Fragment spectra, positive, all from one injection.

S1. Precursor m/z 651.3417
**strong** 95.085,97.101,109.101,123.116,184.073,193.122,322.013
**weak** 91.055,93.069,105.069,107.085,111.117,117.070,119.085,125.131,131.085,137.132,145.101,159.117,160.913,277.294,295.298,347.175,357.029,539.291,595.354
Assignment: Low-mass fragments fit 137.132 C10H17+, 131.085 C10H11+, 123.116 C9H15+, 111.117 C8H15+, 109.101 C8H13+, 97.101 C7H13+, 95.085 C7H11+, 93.069 C7H9+. tR 2163 s.

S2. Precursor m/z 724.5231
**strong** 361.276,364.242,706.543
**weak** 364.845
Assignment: Ion formula probably C41H75NO7P+. tR 2594 s.

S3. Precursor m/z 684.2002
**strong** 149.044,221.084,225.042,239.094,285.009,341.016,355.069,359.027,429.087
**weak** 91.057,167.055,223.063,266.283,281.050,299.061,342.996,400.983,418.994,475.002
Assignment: Reads as siloxane background ion. tR 3096 s.

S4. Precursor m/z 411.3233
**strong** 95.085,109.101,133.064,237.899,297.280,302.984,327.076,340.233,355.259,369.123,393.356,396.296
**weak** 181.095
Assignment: Low-mass fragments fit 109.101 C8H13+, 95.085 C7H11+. tR 2125 s.

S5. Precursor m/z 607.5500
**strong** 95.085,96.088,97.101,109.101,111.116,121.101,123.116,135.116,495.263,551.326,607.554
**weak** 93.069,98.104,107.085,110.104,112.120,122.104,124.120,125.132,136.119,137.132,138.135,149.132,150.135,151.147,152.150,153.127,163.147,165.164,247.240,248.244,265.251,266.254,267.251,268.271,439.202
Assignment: Low-mass fragments fit 149.132 C11H17+, 137.132 C10H17+, 135.116 C10H15+, 123.116 C9H15+, 121.101 C9H13+, 111.116 C8H15+, 109.101 C8H13+, 107.085 C8H11+, 97.101 C7H13+, 95.085 C7H11+, 93.069 C7H9+. tR 3060 s.

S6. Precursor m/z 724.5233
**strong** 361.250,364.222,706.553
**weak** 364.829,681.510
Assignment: Composition C41H75NO7P+; not identified further. A better scan would help confirm this. tR 2991 s.

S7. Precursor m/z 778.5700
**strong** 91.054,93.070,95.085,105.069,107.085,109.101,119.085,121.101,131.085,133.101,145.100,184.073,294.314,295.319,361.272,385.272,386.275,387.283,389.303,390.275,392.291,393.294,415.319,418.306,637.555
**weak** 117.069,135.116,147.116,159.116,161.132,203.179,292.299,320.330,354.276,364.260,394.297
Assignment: Ion formula probably C45H81NO7P+. tR 2911 s.
Annotated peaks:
- 637.555 = C43H73O3+
- 418.306 = C22H45NO4P+
- 415.319 = C27H43O3+
- 392.291 = C20H43NO4P+
- 390.275 = C20H41NO4P+
- 389.303 = C25H41O3+
- 385.272 = C25H37O3+
- 364.260 = C18H39NO4P+
- 361.272 = C23H37O3+
- 320.330 = C22H42N+
- 294.314 = C20H40N+
- 292.299 = C20H38N+
- 203.179 = C15H23+
- 184.073 = C5H15NO4P+
- 161.132 = C12H17+
- 159.116 = C12H15+
- 147.116 = C11H15+
- 145.100 = C11H13+
- 135.116 = C10H15+
- 133.101 = C10H13+
- 131.085 = C10H11+
- 121.101 = C9H13+
- 119.085 = C9H11+
- 117.069 = C9H9+
- 109.101 = C8H13+
- 107.085 = C8H11+
- 105.069 = C8H9+
- 95.085 = C7H11+
- 93.070 = C7H9+
- 91.054 = C7H7+

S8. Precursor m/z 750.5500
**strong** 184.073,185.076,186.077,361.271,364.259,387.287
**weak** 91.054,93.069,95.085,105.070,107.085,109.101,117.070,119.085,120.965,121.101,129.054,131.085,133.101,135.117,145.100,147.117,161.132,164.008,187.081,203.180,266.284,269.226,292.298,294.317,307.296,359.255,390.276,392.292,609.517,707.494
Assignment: Low-mass fragments fit 133.101 C10H13+, 131.085 C10H11+, 129.054 C6H9O3+, 121.101 C9H13+, 119.085 C9H11+, 117.070 C9H9+, 109.101 C8H13+, 107.085 C8H11+, 105.070 C8H9+, 95.085 C7H11+, 93.069 C7H9+, 91.054 C7H7+. tR 3008 s.

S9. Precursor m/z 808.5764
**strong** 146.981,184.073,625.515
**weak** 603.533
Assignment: Ion formula probably C44H84NNaO8P+. A better scan would help confirm this. tR 2591 s.
Annotated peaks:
- 603.533 = C39H71O4+
- 146.981 = C2H5NaO4P+

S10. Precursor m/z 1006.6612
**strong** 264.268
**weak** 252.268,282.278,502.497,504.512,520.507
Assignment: Tentatively iGb3Cer d18:1/16:0, CCCCCCCCCCCCCC=CC(O)C(COC1OC(CO)C(OC2OC(CO)C(O)C(OC3OC(CO)C(O)C(O)C3O)C2O)C(O)C1O)NC(=O)CCCCCCCCCCCCCCC or a related isomer (C52H97NO18, [M+H-H2O]+). Class: Sphingolipids. tR 2127 s.
Candidates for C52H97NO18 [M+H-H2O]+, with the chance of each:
- 24% CCCCCCCCCCCCCC=CC(O)C(COC1OC(CO)C(OC2OC(CO)C(OC3OC(CO)C(O)C(O)C3O)C(O)C2O)C(O)C1O)NC(=O)CCCCCCCCCCCCCCC
- 6% iGb3Cer d18:1/16:0, CCCCCCCCCCCCCC=CC(O)C(COC1OC(CO)C(OC2OC(CO)C(O)C(OC3OC(CO)C(O)C(O)C3O)C2O)C(O)C1O)NC(=O)CCCCCCCCCCCCCCC
- 4% CCCCCCCCCCCCCC=CC(O)C(COC1OC(COC2OC(COC3OC(CO)C(O)C(O)C3O)C(O)C(O)C2O)C(O)C(O)C1O)NC(=O)CCCCCCCCCCCCCCC
- 66% other
Annotated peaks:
- 504.512 = C34H66NO+
- 502.497 = C34H64NO+
- 282.278 = C18H36NO+
- 264.268 = C18H34N+
- 252.268 = C17H34N+

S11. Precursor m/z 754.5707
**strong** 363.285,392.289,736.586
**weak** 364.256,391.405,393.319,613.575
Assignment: Composition C43H81NO7P+; not identified further. tR 3071 s.

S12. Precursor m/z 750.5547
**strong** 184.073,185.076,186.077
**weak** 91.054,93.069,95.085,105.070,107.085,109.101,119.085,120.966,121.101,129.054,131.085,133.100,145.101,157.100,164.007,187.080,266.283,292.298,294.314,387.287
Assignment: Low-mass fragments fit 133.100 C10H13+, 121.101 C9H13+, 119.085 C9H11+, 107.085 C8H11+, 105.070 C8H9+, 95.085 C7H11+, 93.069 C7H9+, 91.054 C7H7+. tR 2910 s.

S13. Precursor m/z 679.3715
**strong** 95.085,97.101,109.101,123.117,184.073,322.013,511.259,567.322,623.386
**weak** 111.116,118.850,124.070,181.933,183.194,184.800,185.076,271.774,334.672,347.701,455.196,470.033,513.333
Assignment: Low-mass fragments fit 123.117 C9H15+, 111.116 C8H15+, 109.101 C8H13+, 97.101 C7H13+, 95.085 C7H11+. tR 2524 s.

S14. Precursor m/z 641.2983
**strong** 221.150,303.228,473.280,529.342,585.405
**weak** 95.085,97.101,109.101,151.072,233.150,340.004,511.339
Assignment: Low-mass fragments fit 109.101 C8H13+, 95.085 C7H11+. tR 2519 s.

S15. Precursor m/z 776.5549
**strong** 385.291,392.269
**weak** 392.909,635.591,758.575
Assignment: Composition C45H79NO7P+; not identified further. A better scan would help confirm this. tR 2903 s.

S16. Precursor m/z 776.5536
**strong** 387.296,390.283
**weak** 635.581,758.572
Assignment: Composition C45H79NO7P+; not identified further. A better scan would help confirm this. tR 2600 s.

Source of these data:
Source: Homo sapiens
Mass spectrometer: LTQ Orbitrap Velos
Study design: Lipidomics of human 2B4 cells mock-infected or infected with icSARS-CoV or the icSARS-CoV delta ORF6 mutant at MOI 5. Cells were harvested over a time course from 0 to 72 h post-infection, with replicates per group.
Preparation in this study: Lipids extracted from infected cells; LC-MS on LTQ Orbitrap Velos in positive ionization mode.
Treatment: icSARS-CoV delta ORF6 mutant infection
Material: cells
Method: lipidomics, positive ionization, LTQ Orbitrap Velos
Strain: 2B4
Dose: MOI 5
Time: 72 h post-infection
Project: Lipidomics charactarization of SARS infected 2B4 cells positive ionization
